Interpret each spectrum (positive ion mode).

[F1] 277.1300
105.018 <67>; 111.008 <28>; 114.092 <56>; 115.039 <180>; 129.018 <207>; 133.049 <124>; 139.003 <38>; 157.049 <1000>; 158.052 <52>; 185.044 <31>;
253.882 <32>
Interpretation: Low-mass fragments fit 115.039 C5H7O3+, 114.092 C6H12NO+, 105.018 C3H5O4+. Retention 5.6 min.

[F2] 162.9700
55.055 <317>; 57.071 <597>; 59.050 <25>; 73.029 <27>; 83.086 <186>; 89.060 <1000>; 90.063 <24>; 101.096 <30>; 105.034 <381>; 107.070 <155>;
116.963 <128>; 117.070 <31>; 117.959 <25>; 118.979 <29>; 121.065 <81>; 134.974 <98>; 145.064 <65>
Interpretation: No annotation. Retention 5.6 min.

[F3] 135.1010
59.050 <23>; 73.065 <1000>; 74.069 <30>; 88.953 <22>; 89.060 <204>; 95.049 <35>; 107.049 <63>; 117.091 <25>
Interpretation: [M+H]+ of C6H14O3, probably 2-(2-Ethoxyethoxy)ethanol, CCOCCOCCO. Likely class: Organooxygen compounds. Estimated probability 0.80. Retention 5.6 min.
Peaks: m/z 73.065 C4H9O+ (C2H6O2 lost) | m/z 89.060 C4H9O2+ (C2H6O lost)
Candidates for C6H14O3 [M+H]+, with the chance of each: 2-(2-Ethoxyethoxy)ethanol, CCOCCOCCO (0.80) | none of these (0.20)

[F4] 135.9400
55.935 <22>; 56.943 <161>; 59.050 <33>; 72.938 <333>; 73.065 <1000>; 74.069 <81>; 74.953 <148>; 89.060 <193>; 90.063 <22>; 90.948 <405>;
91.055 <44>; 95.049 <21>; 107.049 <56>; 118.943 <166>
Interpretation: No confident match or formula. Retention 5.6 min.

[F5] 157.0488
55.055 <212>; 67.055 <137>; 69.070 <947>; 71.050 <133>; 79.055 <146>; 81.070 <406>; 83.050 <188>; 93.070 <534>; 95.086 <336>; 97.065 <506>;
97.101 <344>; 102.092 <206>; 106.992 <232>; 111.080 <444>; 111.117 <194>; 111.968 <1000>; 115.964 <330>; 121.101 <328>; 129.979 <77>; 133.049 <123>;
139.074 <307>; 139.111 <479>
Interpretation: Best ion formula, uncertain: C7H9O4+. This ion alone may not settle the call. Much of the strong signal is not assigned to this ion. Retention 5.6 min.

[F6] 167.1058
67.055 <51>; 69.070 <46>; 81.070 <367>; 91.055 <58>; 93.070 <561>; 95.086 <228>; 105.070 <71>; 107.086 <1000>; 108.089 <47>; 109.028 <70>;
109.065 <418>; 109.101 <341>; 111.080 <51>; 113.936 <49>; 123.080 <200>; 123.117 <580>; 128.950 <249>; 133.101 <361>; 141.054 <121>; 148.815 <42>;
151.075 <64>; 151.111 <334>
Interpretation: Likely formula C10H14O2 ([M+H]+, ion C10H15O2+). Estimated probability 0.76. Retention 5.7 min.
Peaks: m/z 67.055 C5H7+ (C5H8O2 lost) | m/z 69.070 C5H9+ (C5H6O2 lost) | m/z 81.070 C6H9+ (C4H6O2 lost) | m/z 91.055 C7H7+ (C3H8O2 lost) | m/z 93.070 C7H9+ (C3H6O2 lost) | m/z 95.086 C7H11+ (C3H4O2 lost) | m/z 105.070 C8H9+ (C2H6O2 lost) | m/z 107.086 C8H11+ (C2H4O2 lost) | m/z 109.028 C6H5O2+ (C4H10 lost) | m/z 109.065 C7H9O+ (C3H6O lost) | m/z 109.101 C8H13+ (C2H2O2 lost) | m/z 111.080 C7H11O+ (C3H4O lost) | m/z 123.080 C8H11O+ (C2H4O lost) | m/z 123.117 C9H15+ (CO2 lost) | m/z 151.075 C9H11O2+ (CH4 lost)
Candidates for C10H14O2 [M+H]+, with the chance of each: Nepetalactone, CC1=COC(=O)C2C(C)CCC12 (0.07) | Wine lactone, CC1=CC2OC(=O)C(C)C2CC1 (0.04) | none of these (0.89)

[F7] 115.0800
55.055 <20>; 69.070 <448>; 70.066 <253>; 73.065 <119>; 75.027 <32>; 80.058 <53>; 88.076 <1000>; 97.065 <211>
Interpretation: Unassigned. Retention 5.7 min.

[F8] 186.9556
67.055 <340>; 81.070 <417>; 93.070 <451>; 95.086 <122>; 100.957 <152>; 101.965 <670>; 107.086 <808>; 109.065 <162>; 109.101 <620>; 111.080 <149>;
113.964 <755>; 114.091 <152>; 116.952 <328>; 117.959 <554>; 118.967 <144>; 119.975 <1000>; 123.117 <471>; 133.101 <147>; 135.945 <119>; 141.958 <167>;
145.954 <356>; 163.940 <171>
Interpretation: Reads as inorganic or metal-containing ion. Estimated probability 0.80. Retention 5.7 min.

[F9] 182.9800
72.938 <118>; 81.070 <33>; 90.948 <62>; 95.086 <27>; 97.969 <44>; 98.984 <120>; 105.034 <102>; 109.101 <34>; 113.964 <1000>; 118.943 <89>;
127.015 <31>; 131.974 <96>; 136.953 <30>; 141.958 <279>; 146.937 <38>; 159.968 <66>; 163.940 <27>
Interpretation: Reads as inorganic or metal-containing ion. Estimated probability 0.80. Retention 5.7 min.

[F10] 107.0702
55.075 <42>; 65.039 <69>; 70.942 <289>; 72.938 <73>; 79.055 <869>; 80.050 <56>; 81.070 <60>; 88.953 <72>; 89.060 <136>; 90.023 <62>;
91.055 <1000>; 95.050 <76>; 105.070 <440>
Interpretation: The ion is C4H11O3+. A better scan would help confirm this. Much of the strong signal is not assigned to this ion. Retention 5.7 min.

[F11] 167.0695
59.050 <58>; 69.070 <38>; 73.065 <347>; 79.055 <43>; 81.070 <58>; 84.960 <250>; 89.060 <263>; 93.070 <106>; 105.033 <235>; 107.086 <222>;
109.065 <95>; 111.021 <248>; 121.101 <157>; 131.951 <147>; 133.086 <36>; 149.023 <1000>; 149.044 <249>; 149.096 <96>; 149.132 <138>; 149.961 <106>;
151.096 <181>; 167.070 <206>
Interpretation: Likely formula C9H10O3 ([M+H]+, ion C9H11O3+). Much of the strong signal is not assigned to this ion. Retention 5.7 min.

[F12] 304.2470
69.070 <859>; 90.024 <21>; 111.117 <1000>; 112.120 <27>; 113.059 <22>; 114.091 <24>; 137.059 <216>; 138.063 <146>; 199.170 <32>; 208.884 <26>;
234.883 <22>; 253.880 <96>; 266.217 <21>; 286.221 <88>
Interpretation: [M+NH4]+ of C16H30O4, probably 2,2,4-Trimethyl-1,3-pentadienol diisobutyrate, CC(C)C(=O)OCC(C)(C)C(OC(=O)C(C)C)C(C)C. Estimated probability 0.88. Retention 5.7 min.
Peaks: m/z 69.070 C5H9+ | m/z 111.117 C8H15+ (C8H19NO4 lost) | m/z 137.059 C8H9O2+ (C8H25NO2 lost)
Candidates for C16H30O4 [M+NH4]+, with the chance of each: 2,2,4-Trimethyl-1,3-pentadienol diisobutyrate, CC(C)C(=O)OCC(C)(C)C(OC(=O)C(C)C)C(C)C (0.88) | none of these (0.12)

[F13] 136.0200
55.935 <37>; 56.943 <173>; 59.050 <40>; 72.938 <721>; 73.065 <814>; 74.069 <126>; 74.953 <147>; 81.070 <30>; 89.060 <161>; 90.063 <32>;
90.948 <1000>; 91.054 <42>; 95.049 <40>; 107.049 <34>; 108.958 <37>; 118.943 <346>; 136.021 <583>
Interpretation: Unassigned. Retention 5.7 min.

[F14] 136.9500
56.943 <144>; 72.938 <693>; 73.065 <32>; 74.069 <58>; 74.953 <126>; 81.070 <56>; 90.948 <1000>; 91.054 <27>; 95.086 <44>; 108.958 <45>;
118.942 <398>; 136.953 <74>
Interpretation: Reads as inorganic or metal-containing ion. Estimated probability 0.80. Retention 5.8 min.

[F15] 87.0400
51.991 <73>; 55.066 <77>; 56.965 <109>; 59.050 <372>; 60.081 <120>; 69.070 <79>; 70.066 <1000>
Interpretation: No confident match or formula. Retention 5.8 min.

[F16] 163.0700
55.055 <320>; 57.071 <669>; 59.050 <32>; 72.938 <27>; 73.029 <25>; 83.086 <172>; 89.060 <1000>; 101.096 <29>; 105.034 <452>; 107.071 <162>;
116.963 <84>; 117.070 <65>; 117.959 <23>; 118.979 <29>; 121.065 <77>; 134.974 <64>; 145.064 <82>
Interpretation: Low-mass fragments fit 107.071 C4H11O3+, 89.060 C4H9O2+. Commonly read as 89.060 (polyethylene glycol unit), though other structures fit. Retention 5.8 min.

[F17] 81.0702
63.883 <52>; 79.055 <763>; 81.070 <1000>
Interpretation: The ion is C6H9+. A better scan would help confirm this. Retention 5.8 min.

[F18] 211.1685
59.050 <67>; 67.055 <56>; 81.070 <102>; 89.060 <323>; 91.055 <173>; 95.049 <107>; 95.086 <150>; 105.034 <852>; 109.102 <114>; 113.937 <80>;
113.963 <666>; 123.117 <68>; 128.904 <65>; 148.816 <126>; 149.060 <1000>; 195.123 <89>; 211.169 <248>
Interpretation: Likely formula C13H22O2 ([M+H]+, ion C13H23O2+). Retention 5.8 min.

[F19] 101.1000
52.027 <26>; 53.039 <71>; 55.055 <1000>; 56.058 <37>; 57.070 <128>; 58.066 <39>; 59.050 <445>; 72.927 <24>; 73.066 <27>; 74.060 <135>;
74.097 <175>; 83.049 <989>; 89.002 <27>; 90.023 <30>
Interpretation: Unassigned. Retention 5.8 min.

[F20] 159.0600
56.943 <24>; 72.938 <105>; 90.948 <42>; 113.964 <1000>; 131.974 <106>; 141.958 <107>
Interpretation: Reads as inorganic or metal-containing ion. Estimated probability 0.80. Retention 5.8 min.

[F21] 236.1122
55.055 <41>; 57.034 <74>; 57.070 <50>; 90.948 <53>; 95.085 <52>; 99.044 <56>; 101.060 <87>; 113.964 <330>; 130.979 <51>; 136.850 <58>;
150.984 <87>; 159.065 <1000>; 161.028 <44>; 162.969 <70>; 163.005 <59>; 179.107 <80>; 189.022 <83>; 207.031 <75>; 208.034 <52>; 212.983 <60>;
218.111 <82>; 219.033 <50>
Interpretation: Tentatively triacetin, CC(=O)OCC(COC(C)=O)OC(C)=O (C9H14O6, [M+NH4]+). Estimated probability 0.56. Retention 5.8 min.
Peaks: m/z 55.055 C4H7+ (C5H11NO6 lost) | m/z 57.034 C3H5O+ (C6H13NO5 lost) | m/z 57.070 C4H9+ (C5H9NO6 lost) | m/z 95.085 C7H11+ (C2H7NO6 lost) | m/z 99.044 C5H7O2+ (C4H11NO4 lost) | m/z 101.060 C5H9O2+ (C4H9NO4 lost) | m/z 159.065 C7H11O4+ (C2H7NO2 lost)
Candidates for C9H14O6 [M+NH4]+, with the chance of each: triacetin, CC(=O)OCC(COC(C)=O)OC(C)=O (0.56) | 1,1-diacetyloxypropan-2-yl acetate, CC(=O)OC(C)C(OC(C)=O)OC(C)=O (0.08) | none of these (0.36)

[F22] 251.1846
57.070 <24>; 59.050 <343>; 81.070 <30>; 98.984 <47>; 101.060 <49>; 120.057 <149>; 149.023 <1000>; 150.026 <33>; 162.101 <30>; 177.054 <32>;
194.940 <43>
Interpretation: Best ion formula, uncertain: C12H27O5+. This spectrum alone may not be enough to confirm it. Much of the strong signal is not assigned to this ion. Retention 5.8 min.

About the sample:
Organisms in the study include: Bacteria, Fungi
MS platform: Q Exactive Plus
Setting: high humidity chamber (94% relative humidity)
Material: building material coupon swab
Project: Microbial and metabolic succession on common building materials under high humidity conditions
